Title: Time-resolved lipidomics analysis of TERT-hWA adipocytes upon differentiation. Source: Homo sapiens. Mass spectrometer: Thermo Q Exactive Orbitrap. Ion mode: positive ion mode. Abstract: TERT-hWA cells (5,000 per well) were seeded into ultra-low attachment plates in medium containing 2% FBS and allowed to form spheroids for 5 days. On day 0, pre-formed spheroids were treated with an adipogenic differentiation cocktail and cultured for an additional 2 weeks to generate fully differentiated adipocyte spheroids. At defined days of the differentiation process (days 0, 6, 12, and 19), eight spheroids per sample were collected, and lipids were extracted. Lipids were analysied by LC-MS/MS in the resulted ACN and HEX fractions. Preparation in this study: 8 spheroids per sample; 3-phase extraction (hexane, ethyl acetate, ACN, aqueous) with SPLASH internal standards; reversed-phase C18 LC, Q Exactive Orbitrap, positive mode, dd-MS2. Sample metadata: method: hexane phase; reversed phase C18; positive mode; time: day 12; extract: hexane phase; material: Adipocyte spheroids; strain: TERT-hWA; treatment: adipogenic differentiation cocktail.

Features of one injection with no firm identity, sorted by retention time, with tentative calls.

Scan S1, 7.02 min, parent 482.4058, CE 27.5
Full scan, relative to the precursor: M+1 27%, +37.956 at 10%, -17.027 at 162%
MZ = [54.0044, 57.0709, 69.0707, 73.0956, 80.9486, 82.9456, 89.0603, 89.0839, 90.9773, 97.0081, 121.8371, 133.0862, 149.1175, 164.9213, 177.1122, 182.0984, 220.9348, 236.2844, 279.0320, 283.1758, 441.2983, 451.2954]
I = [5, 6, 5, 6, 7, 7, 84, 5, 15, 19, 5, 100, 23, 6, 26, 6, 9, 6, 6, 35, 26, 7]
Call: Likely formula C25H52O7 ([M+NH4]+, ion C25H56NO7+). Likely class: Organooxygen compounds.
Peak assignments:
283.1758: C12H27O7+
149.1175: C7H17O3+
69.0707: C5H9+
57.0709: C4H9+
Structure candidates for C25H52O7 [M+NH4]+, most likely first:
CCCCCCCCCCCCCOCCOCCOCCOCCOCCOCCO, p=0.27
CCCCCCCCCCCC(C)OCCOCCOCCOCCOCCOCCO (in silico), p=0.08
not listed, p=0.65

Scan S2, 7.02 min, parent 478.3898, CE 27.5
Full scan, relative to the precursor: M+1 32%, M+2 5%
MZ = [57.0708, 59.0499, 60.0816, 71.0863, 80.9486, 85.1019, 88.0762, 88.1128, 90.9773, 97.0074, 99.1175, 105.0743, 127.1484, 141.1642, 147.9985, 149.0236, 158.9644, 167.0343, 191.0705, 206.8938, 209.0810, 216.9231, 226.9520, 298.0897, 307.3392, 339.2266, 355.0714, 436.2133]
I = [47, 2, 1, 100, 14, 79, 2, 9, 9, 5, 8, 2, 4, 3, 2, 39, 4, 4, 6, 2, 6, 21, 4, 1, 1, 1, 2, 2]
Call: Ion formula probably C29H52NO4+.
Peak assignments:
209.0810: C11H13O4+
191.0705: C11H11O3+
167.0343: C8H7O4+
149.0236: C8H5O3+
99.1175: C7H15+
85.1019: C6H13+
71.0863: C5H11+
57.0708: C4H9+
Structure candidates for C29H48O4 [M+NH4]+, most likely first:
1-O-decyl 2-O-undecyl benzene-1,2-dicarboxylate, CCCCCCCCCCCOC(=O)c1ccccc1C(=O)OCCCCCCCCCC, p=0.12
2-O-octadecyl 1-O-propyl benzene-1,2-dicarboxylate, CCCCCCCCCCCCCCCCCCOC(=O)c1ccccc1C(=O)OCCC, p=0.03
not listed, p=0.85

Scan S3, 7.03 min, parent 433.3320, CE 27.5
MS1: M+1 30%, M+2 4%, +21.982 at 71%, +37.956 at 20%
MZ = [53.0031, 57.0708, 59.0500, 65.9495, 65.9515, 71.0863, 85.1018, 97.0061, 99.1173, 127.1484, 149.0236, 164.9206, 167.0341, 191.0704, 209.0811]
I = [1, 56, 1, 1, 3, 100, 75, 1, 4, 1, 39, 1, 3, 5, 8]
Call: Likely formula C27H44O4 ([M+H]+, ion C27H45O4+).
Peak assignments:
209.0811: C11H13O4+
191.0704: C11H11O3+
149.0236: C8H5O3+
99.1173: C7H15+
85.1018: C6H13+
71.0863: C5H11+
57.0708: C4H9+
Structure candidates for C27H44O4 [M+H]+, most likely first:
CC(C)CCCCCCCOC(=O)c1ccccc1C(=O)OCCCCCCC(C)C, p=0.14
2-O-decyl 1-O-nonyl benzene-1,2-dicarboxylate, CCCCCCCCCCOC(=O)c1ccccc1C(=O)OCCCCCCCCC, p=0.09
not listed, p=0.77

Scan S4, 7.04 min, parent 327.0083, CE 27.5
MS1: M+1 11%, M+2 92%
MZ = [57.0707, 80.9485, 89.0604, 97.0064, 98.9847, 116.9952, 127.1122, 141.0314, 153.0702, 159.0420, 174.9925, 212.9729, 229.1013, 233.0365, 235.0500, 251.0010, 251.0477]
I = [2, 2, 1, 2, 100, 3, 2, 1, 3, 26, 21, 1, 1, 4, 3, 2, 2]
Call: Ion formula probably C9H19Cl3O4P+.

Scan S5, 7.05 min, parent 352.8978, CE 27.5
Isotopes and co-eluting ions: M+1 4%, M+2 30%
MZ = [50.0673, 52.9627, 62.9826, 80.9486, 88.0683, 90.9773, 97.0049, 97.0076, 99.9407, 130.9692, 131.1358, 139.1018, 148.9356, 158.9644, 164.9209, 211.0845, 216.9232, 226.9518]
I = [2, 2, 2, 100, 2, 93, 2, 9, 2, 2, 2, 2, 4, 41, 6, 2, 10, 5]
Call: Likely inorganic or metal-containing ion.

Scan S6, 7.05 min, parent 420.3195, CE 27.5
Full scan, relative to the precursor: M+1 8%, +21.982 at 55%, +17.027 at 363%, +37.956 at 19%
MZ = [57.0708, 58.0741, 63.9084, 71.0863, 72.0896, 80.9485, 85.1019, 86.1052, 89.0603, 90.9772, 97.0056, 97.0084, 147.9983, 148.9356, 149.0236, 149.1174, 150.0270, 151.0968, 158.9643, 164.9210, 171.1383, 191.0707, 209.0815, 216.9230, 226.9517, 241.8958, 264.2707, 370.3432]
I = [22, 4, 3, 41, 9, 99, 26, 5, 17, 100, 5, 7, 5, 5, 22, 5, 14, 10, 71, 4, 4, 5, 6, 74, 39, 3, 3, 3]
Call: Ion formula C26H43O4+; adduct and structure open. What was isolated is the M+1 isotope of that ion.

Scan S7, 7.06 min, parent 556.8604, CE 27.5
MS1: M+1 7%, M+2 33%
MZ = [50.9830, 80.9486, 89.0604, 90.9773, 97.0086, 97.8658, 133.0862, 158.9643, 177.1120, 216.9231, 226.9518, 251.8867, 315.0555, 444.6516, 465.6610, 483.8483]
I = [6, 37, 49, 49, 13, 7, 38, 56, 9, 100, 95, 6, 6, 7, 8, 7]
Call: Likely inorganic or metal-containing ion.

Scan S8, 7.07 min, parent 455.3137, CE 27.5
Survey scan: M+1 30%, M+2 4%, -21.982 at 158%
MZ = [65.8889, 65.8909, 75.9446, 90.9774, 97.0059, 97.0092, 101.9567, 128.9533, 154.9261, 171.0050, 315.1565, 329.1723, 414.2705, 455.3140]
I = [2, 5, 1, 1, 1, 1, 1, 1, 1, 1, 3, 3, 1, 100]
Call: Ion formula C27H44NaO4+; adduct and structure open. A better scan would help confirm this.

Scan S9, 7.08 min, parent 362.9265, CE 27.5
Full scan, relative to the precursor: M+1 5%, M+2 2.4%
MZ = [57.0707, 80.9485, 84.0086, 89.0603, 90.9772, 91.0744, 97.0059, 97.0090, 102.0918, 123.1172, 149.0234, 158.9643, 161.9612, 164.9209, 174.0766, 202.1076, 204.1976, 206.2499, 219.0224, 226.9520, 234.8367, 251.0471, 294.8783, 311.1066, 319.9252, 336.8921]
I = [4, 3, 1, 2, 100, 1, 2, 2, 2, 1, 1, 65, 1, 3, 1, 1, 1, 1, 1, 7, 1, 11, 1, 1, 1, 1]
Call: Probably not a sample metabolite as such: salt cluster ion, C5H5O10Na6+.

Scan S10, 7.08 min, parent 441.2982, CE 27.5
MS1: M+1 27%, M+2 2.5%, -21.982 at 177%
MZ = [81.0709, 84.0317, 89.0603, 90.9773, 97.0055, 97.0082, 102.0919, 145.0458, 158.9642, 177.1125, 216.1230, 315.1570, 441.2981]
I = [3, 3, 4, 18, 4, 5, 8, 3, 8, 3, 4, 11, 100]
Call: Ion formula C26H42NaO4+; adduct and structure open.

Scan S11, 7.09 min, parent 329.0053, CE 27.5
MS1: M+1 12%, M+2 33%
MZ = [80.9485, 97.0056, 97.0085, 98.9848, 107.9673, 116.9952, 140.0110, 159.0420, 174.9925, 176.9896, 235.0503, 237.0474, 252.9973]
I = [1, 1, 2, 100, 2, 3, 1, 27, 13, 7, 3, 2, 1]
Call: Ion formula probably C9H19Cl3O4P+. What was isolated is the M+2 isotope of that ion.

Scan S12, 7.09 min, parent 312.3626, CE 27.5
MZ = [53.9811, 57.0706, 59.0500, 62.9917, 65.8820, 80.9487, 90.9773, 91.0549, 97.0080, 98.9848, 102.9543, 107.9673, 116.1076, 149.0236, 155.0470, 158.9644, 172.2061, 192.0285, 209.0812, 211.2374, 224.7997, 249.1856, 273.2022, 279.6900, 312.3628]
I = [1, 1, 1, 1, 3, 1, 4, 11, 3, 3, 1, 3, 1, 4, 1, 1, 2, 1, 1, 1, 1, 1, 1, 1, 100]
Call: Low-mass fragments fit 172.2061 C11H26N+, 91.0549 C7H7+, 59.0500 C3H7O+, 57.0706 C4H9+. Commonly read as 91.0549 (benzyl or tropylium), though other structures fit. The spectrum may be mixed.

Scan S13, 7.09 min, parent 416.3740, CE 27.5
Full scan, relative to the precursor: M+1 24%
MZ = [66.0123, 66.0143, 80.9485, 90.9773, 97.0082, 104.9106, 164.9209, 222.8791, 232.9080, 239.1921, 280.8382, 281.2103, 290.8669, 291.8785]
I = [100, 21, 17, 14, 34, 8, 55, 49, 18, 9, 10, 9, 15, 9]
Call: Ion formula probably C24H50NO4+. A better scan would help confirm this. Much of the strong signal is not assigned to this ion.

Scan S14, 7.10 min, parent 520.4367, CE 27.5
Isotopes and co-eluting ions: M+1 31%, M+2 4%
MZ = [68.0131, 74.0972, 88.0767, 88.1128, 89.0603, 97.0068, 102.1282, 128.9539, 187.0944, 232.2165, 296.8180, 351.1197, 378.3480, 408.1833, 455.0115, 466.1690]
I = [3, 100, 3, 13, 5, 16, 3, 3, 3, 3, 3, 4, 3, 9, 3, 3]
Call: Tentative formulas, best first: C32H58NO4+ (score 0.83, explains 49%). If C32H58NO4+: fragment formulas: 88.1128 C5H14N+, 74.0972 C4H12N+.

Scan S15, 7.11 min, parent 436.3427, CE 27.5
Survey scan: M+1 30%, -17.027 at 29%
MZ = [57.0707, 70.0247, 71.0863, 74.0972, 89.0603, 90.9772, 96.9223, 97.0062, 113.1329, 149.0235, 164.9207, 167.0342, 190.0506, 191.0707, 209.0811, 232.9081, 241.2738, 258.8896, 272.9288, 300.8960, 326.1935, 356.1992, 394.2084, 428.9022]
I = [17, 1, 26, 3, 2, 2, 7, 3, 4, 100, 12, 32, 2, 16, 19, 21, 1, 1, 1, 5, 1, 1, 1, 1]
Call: [M+NH4]+ of C26H42O4; a weak lead is Diisononyl phthalate, CC(C)CCCCCCOC(=O)c1ccccc1C(=O)OCCCCCCC(C)C or something close to it. Likely class: Benzene and substituted derivatives.
Peak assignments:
209.0811: C11H13O4+
191.0707: C11H11O3+
167.0342: C8H7O4+
149.0235: C8H5O3+
71.0863: C5H11+
57.0707: C4H9+
Structure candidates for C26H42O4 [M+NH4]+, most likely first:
Diisononyl phthalate, CC(C)CCCCCCOC(=O)c1ccccc1C(=O)OCCCCCCC(C)C, p=0.27
3-O-pentadecyl 1-O-propyl benzene-1,3-dicarboxylate, CCCCCCCCCCCCCCCOC(=O)c1cccc(C(=O)OCCC)c1, p=0.03
Dinonyl phthalate, CCCCCCCCCOC(=O)c1ccccc1C(=O)OCCCCCCCCC, p=0.03
Octyl decyl phthalate, CCCCCCCCCCOC(=O)c1ccccc1C(=O)OCCCCCCCC, p=0.03
not listed, p=0.64

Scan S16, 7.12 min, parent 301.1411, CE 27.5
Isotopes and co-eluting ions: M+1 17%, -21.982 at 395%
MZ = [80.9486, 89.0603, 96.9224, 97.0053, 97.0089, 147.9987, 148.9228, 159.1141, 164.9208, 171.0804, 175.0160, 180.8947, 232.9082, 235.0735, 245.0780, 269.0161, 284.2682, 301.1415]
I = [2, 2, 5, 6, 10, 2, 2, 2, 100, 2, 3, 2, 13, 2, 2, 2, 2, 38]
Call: Ion formula C16H22NaO4+; adduct and structure open. This ion alone may not settle the call. Much of the strong signal is not assigned to this ion.

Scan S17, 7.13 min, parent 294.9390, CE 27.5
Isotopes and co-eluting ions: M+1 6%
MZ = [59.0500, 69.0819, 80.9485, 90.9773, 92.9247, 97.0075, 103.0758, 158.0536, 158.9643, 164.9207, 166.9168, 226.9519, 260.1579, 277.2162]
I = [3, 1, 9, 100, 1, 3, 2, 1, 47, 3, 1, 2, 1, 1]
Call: Likely inorganic or metal-containing ion.

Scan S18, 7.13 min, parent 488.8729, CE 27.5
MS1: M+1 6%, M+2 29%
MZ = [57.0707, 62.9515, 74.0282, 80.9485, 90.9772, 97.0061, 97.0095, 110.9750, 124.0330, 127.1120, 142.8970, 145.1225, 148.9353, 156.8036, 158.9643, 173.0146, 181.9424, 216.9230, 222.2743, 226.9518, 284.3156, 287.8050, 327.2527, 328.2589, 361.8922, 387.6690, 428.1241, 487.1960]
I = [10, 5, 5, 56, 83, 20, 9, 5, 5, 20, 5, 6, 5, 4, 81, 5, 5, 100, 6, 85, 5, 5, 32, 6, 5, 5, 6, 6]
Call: Likely inorganic or metal-containing ion.

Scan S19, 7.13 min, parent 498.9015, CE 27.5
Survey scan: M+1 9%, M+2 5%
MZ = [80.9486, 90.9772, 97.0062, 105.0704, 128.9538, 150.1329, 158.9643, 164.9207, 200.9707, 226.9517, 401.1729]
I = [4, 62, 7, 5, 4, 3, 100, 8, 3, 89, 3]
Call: Probably not a sample metabolite as such: salt cluster ion, C7H3O10F6Na6+.
